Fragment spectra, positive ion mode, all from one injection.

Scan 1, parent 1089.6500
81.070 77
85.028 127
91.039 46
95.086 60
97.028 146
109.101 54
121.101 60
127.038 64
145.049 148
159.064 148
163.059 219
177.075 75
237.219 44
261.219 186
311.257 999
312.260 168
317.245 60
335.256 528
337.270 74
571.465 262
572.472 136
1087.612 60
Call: Fragments with one fitting formula: 109.101 C8H13+, 95.086 C7H11+, 85.028 C4H5O2+, 81.070 C6H9+. No formula scored well. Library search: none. Eluted at 15.5 min.

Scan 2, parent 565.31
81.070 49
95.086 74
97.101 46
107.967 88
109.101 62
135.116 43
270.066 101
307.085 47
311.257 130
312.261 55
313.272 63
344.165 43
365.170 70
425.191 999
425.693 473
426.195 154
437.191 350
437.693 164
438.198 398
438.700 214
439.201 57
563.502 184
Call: Fragments with one fitting formula: 109.101 C8H13+, 95.086 C7H11+. No formula scored well. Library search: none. Eluted at 15.5 min.

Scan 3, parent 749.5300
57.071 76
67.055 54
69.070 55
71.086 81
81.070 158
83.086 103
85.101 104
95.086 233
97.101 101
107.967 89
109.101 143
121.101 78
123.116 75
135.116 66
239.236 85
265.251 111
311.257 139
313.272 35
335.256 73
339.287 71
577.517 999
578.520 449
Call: Fragments with one fitting formula: 121.101 C9H13+, 109.101 C8H13+, 97.101 C7H13+, 95.086 C7H11+, 85.101 C6H13+, 83.086 C6H11+, 81.070 C6H9+, 71.086 C5H11+. No formula scored well. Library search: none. Eluted at 15.5 min.

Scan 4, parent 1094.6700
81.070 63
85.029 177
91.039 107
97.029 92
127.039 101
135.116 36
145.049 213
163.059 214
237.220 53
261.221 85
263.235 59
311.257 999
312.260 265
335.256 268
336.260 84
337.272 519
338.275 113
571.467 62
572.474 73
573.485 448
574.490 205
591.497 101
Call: Fragments with one fitting formula: 97.029 C5H5O2+, 91.039 C3H7O3+, 85.029 C4H5O2+, 81.070 C6H9+. No formula scored well. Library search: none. Eluted at 15.6 min.

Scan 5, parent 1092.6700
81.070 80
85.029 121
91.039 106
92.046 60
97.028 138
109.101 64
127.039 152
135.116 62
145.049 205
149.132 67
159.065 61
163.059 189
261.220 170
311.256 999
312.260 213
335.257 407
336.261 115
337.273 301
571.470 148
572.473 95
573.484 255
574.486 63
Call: Fragments with one fitting formula: 109.101 C8H13+, 97.028 C5H5O2+, 91.039 C3H7O3+, 85.029 C4H5O2+, 81.070 C6H9+. No formula scored well. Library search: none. Eluted at 15.6 min.

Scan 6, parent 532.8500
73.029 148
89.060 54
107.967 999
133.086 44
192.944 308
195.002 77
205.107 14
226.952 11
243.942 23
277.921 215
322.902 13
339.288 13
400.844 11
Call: Likely inorganic or metal-containing ion. Estimated probability 0.80. Eluted at 15.7 min.

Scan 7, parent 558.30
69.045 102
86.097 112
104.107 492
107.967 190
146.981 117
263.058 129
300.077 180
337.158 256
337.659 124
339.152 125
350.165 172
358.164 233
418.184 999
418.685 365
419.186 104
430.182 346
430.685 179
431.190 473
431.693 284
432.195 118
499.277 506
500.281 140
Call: Fragments with one fitting formula: 104.107 C5H14NO+, 86.097 C5H12N+, 69.045 C3H5N2+. Possible markers: 104.107 (choline). No formula scored well. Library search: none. Eluted at 15.8 min.

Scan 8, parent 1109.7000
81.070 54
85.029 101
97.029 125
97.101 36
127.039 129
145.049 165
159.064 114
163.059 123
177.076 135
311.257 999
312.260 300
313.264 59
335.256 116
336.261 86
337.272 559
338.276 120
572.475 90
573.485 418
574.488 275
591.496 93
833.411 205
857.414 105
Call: Fragments with one fitting formula: 97.029 C5H5O2+, 85.029 C4H5O2+, 81.070 C6H9+. No formula scored well. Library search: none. Eluted at 15.8 min.

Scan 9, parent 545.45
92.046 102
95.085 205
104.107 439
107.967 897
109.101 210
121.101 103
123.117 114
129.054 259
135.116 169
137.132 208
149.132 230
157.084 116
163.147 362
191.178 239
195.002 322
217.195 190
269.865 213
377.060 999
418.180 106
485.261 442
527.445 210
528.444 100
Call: Fragments with one fitting formula: 123.117 C9H15+, 109.101 C8H13+, 104.107 C5H14NO+, 95.085 C7H11+. Possible markers: 104.107 (choline). No formula scored well. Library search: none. Eluted at 15.8 min.

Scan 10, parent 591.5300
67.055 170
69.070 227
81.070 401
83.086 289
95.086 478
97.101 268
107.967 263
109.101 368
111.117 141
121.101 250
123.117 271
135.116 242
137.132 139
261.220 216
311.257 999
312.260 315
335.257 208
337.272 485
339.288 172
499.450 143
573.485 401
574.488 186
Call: Fragments with one fitting formula: 123.117 C9H15+, 121.101 C9H13+, 109.101 C8H13+, 97.101 C7H13+, 95.086 C7H11+, 83.086 C6H11+, 81.070 C6H9+, 69.070 C5H9+. No formula scored well. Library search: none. Eluted at 15.8 min.

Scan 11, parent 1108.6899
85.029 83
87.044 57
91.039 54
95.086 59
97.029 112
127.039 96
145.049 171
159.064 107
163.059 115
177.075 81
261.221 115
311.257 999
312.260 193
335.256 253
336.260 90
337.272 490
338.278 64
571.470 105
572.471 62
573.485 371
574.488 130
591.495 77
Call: Fragments with one fitting formula: 97.029 C5H5O2+, 95.086 C7H11+, 91.039 C3H7O3+, 87.044 C4H7O2+, 85.029 C4H5O2+. No formula scored well. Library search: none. Eluted at 16.0 min.

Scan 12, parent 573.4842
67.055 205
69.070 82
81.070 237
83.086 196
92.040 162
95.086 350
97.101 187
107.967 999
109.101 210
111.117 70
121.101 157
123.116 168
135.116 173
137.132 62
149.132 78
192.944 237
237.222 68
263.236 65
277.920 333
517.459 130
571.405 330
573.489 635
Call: Fragments with one fitting formula: 121.101 C9H13+, 109.101 C8H13+, 97.101 C7H13+, 95.086 C7H11+, 83.086 C6H11+, 81.070 C6H9+, 69.070 C5H9+, 67.055 C5H7+. No formula scored well. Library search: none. Eluted at 16.0 min.

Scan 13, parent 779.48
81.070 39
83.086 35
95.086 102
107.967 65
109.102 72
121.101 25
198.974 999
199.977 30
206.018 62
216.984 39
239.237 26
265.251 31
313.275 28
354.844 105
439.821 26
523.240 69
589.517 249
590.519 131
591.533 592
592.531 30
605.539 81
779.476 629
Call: Fragments with one fitting formula: 109.102 C8H13+, 95.086 C7H11+. No formula scored well. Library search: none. Eluted at 16.1 min.

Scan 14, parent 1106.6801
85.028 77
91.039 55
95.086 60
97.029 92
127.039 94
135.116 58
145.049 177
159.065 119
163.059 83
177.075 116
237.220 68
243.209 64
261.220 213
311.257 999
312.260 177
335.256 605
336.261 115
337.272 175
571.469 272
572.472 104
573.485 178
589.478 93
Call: Fragments with one fitting formula: 97.029 C5H5O2+, 95.086 C7H11+, 91.039 C3H7O3+, 85.028 C4H5O2+. No formula scored well. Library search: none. Eluted at 16.1 min.

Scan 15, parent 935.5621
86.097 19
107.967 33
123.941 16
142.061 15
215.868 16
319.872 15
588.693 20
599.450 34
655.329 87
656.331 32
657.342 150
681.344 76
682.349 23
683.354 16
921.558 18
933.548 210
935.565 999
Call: Fragments with one fitting formula: 142.061 C5H8N3O2+, 86.097 C5H12N+. No formula scored well. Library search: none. Eluted at 16.1 min.

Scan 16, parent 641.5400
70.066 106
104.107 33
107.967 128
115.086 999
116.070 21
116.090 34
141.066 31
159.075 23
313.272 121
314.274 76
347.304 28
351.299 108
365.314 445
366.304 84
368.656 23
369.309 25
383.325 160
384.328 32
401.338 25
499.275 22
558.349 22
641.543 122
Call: Fragments with one fitting formula: 115.086 C5H11N2O+, 70.066 C4H8N+. No formula scored well. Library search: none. Eluted at 16.1 min.

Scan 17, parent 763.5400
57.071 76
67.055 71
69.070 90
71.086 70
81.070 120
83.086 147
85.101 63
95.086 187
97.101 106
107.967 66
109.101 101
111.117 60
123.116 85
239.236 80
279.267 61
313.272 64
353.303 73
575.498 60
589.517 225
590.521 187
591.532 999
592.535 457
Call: Fragments with one fitting formula: 123.116 C9H15+, 109.101 C8H13+, 97.101 C7H13+, 95.086 C7H11+, 83.086 C6H11+, 81.070 C6H9+, 69.070 C5H9+, 57.071 C4H9+. No formula scored well. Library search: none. Eluted at 16.2 min.

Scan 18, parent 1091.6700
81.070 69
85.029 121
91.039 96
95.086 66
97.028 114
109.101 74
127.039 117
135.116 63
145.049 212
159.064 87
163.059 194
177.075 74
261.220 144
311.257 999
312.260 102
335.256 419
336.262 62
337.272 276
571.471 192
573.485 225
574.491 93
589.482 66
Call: Fragments with one fitting formula: 109.101 C8H13+, 95.086 C7H11+, 91.039 C3H7O3+, 85.029 C4H5O2+, 81.070 C6H9+. No formula scored well. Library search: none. Eluted at 16.3 min.

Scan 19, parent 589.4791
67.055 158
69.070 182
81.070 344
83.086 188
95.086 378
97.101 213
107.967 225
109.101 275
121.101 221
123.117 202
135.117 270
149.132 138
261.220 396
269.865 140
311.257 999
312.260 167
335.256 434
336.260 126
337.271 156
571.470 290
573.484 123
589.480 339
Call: Fragments with one fitting formula: 135.117 C10H15+, 123.117 C9H15+, 121.101 C9H13+, 109.101 C8H13+, 97.101 C7H13+, 95.086 C7H11+, 83.086 C6H11+, 81.070 C6H9+. No formula scored well. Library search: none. Eluted at 16.3 min.

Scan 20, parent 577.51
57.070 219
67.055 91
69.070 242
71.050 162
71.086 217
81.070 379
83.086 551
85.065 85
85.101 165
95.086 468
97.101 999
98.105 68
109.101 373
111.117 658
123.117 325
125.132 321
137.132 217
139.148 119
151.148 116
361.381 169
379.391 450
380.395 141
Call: Fragments with one fitting formula: 125.132 C9H17+, 123.117 C9H15+, 111.117 C8H15+, 109.101 C8H13+, 97.101 C7H13+, 95.086 C7H11+, 83.086 C6H11+, 81.070 C6H9+. No formula scored well. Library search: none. Eluted at 16.3 min.

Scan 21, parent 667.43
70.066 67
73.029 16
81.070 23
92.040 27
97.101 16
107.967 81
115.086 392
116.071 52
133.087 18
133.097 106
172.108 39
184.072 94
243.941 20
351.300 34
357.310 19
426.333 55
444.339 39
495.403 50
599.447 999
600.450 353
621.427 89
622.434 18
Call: Fragments with one fitting formula: 133.097 C5H13N2O2+, 116.071 C5H10NO2+, 115.086 C5H11N2O+, 70.066 C4H8N+. No formula scored well. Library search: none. Eluted at 16.3 min.

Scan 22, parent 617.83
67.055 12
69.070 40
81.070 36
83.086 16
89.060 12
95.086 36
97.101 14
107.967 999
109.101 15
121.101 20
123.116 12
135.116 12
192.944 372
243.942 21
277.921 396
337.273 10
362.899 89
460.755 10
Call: Likely inorganic or metal-containing ion. Estimated probability 0.80. Eluted at 16.4 min.

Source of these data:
Organism: Nostoc punctiforme
Acquired on: Q Exactive
Preparation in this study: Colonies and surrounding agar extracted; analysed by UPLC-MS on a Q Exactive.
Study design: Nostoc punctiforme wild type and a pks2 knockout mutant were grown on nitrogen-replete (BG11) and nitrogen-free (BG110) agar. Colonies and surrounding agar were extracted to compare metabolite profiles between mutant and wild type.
Strain: ATCC 29133 (PCC 73102)
Extract: agar surrounding colonies
Genotype: wild type
Project: Nostoc punctiforme ATCC 29133
